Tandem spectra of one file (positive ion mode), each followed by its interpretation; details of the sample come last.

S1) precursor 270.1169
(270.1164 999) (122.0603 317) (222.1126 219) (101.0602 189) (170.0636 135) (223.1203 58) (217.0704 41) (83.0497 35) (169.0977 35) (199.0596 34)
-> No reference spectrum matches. Ranked ion formulas (unconfirmed): C13H20NO3S+ (78% of fragment height). Small ions: 122.0603 C7H8NO+, 101.0602 C5H9O2+, 83.0497 C5H7O+. tR 59 s.

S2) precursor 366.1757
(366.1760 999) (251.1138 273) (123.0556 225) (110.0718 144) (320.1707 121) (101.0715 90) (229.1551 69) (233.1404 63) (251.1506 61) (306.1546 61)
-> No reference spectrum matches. No confident formula. Mass differences fit CH2O2 to 320.1707, C2H4O2 to 306.1546. Small ions: 123.0556 C6H7N2O+, 110.0718 C5H8N3+, 101.0715 C4H9N2O+. Possible markers: 110.0718 (histidine immonium). tR 59 s.

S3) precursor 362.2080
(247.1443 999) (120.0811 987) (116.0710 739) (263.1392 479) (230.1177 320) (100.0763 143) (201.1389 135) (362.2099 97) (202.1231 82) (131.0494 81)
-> Tentatively Val-Phe-Pro, CC(C)C(N)C(=O)NC(Cc1ccccc1)C(=O)N1CCCC1C(=O)O or a related isomer (C19H27N3O4, [M+H]+). Likely class: Carboxylic acids and derivatives. Estimated probability 0.52. tR 60 s.
Peaks: 100.0763 C5H10NO+; 116.0710 C5H10NO2+; 120.0811 C8H10N+; 131.0494 C9H7O+; 201.1389 C13H17N2+; 202.1231 C13H16NO+; 230.1177 C14H16NO2+; 247.1443 C14H19N2O2+; 263.1392 C14H19N2O3+; 362.2099 C19H28N3O4+ (precursor)

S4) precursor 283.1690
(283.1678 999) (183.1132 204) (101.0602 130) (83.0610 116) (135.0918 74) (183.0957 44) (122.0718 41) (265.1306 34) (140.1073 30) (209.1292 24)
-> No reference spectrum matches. No confident formula. Small ions: 135.0918 C8H11N2+, 122.0718 C6H8N3+, 101.0602 C5H9O2+, 83.0610 C4H7N2+. tR 60 s.

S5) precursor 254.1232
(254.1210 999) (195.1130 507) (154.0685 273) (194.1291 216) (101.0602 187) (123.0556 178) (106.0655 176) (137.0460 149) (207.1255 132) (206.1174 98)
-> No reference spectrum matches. No confident formula. Small ions: 137.0460 C5H5N4O+, 123.0556 C6H7N2O+, 106.0655 C7H8N+, 101.0602 C5H9O2+. tR 60 s.

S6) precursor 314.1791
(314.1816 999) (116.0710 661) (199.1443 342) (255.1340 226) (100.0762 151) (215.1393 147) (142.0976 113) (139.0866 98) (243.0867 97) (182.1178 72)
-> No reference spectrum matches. No confident formula. Small ions: 142.0976 C6H12N3O+, 116.0710 C5H10NO2+, 100.0762 C5H10NO+. tR 60 s.

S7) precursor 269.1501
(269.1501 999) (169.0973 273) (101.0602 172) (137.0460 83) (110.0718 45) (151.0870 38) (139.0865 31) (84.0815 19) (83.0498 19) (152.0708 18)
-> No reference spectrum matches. No confident formula. Small ions: 152.0708 C8H10NO2+, 151.0870 C8H11N2O+, 110.0718 C5H8N3+, 101.0602 C5H9O2+, 84.0815 C5H10N+, 83.0498 C5H7O+. Possible markers: 110.0718 (histidine immonium). tR 62 s.

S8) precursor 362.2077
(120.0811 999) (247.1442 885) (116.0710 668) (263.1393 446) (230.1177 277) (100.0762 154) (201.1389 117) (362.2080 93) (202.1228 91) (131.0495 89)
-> Tentatively Val-Phe-Pro, CC(C)C(N)C(=O)NC(Cc1ccccc1)C(=O)N1CCCC1C(=O)O or a related isomer (C19H27N3O4, [M+H]+). Estimated probability 0.52. tR 266 s.
Peaks: 100.0762 C5H10NO+; 116.0710 C5H10NO2+; 120.0811 C8H10N+; 131.0495 C9H7O+; 201.1389 C13H17N2+; 202.1228 C13H16NO+; 230.1177 C14H16NO2+; 247.1442 C14H19N2O2+; 263.1393 C14H19N2O3+; 362.2080 C19H28N3O4+ (precursor)

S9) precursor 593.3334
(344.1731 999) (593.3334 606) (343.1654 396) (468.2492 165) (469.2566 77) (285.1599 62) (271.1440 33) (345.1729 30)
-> Ion C33H45N4O6+, likely [M+H]+ of C33H44N4O6; structure open. Estimated probability 0.74. tR 341 s.
Candidates for C33H44N4O6 [M+H]+, with the chance of each: CCC1=C(C)C(Cc2[nH]c(C=C3N=C(CC4NC(=O)C(C)C4CC)C(C)=C3CCC(=O)O)c(CCC(=O)O)c2C)NC1=O (in silico): 16%; something else: 84%
Peaks: 285.1599 C17H21N2O2+; 343.1654 C19H23N2O4+; 344.1731 C19H24N2O4+•; 468.2492 C26H34N3O5+; 593.3334 C33H45N4O6+ (precursor)

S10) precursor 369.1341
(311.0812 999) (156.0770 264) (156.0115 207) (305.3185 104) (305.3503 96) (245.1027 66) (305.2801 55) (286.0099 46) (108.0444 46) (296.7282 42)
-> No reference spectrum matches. Ranked ion formulas (unconfirmed): C14H21N6O4S+ (64% of fragment height). Small ions: 156.0770 C6H10N3O2+. tR 372 s.

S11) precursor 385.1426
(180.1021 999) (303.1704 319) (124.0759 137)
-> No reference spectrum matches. Ranked ion formulas (unconfirmed): C17H25N2O6S+ (100% of fragment height). Top candidate: [M+H]+ of C17H24N2O6S. If C17H25N2O6S+: fragment formulas: 303.1704 C17H23N2O3+, 180.1021 C10H14NO2+, 124.0759 C7H10NO+. tR 381 s.

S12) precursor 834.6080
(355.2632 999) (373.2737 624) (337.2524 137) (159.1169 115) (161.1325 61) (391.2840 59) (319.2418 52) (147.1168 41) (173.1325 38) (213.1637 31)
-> Tentatively Muricholic acid, CC(CCC(=O)O)C1CCC2C3C(O)C(O)C4CC(O)CCC4(C)C3CCC12C (C24H40O5, [2M+NH4]+). Another ion of the same compound would help confirm this. Estimated probability 0.67. tR 410 s.
Peaks: 147.1168 C11H15+; 159.1169 C12H15+; 161.1325 C12H17+; 319.2418 C24H31+; 337.2524 C24H33O+; 355.2632 C24H35O2+; 373.2737 C24H37O3+; 391.2840 C24H39O4+

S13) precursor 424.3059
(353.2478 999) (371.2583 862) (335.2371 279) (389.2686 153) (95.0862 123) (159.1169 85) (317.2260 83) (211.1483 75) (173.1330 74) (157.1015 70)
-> Tentatively 3-Dehydrocholic acid, CC(CCC(=O)O)C1CCC2C3C(O)CC4CC(=O)CCC4(C)C3CC(O)C12C (C24H38O5, [M+NH4]+). Estimated probability 0.64. tR 413 s.
Candidates for C24H38O5 [M+NH4]+, with the chance of each: 3-Dehydrocholic acid, CC(CCC(=O)O)C1CCC2C3C(O)CC4CC(=O)CCC4(C)C3CC(O)C12C: 64%; something else: 36%
Peaks: 95.0862 C7H11+; 157.1015 C12H13+; 159.1169 C12H15+; 173.1330 C13H17+; 211.1483 C16H19+; 335.2371 C24H31O+; 353.2478 C24H33O2+; 371.2583 C24H35O3+; 389.2686 C24H37O4+

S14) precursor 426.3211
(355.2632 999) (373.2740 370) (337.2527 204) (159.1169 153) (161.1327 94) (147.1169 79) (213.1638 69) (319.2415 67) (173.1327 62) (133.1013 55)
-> Likely Muricholic acid, CC(CCC(=O)O)C1CCC2C3C(O)C(O)C4CC(O)CCC4(C)C3CCC12C (C24H40O5, [M+NH4]+). Estimated probability 0.73. tR 414 s.
Candidates for C24H40O5 [M+NH4]+, with the chance of each: Muricholic acid, CC(CCC(=O)O)C1CCC2C3C(O)C(O)C4CC(O)CCC4(C)C3CCC12C: 73%; CC(CCC(=O)O)C1CCC2C3C(O)CC4CC(O)CCC4(C)C3C(O)CC12C: 5%; something else: 22%
Peaks: 133.1013 C10H13+; 147.1169 C11H15+; 159.1169 C12H15+; 161.1327 C12H17+; 173.1327 C13H17+; 213.1638 C16H21+; 337.2527 C24H33O+; 355.2632 C24H35O2+; 373.2740 C24H37O3+

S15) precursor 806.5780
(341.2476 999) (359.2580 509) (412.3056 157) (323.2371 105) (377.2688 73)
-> Likely Norcholic acid, CC(CC(=O)O)C1CCC2C3C(O)CC4CC(O)CCC4(C)C3CC(O)C12C or a close isomer (C23H38O5, [2M+NH4]+). Another ion of the same compound would help confirm this. Estimated probability 0.83. tR 414 s.
Peaks: 323.2371 C23H31O+; 341.2476 C23H33O2+; 359.2580 C23H35O3+; 377.2688 C23H37O4+; 412.3056 C23H42NO5+

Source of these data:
Species: Mus musculus
Acquired on: Q Exactive
Preparation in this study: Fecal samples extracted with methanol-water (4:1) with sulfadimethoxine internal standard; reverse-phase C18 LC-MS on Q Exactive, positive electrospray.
Extract: methanol-water (4:1)
Material: feces
Health: healthy
Treatment: normal chow diet (control)
Method: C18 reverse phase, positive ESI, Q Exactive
Time: day 47
Project: Mouse dietary study - iron supplementation and depletion
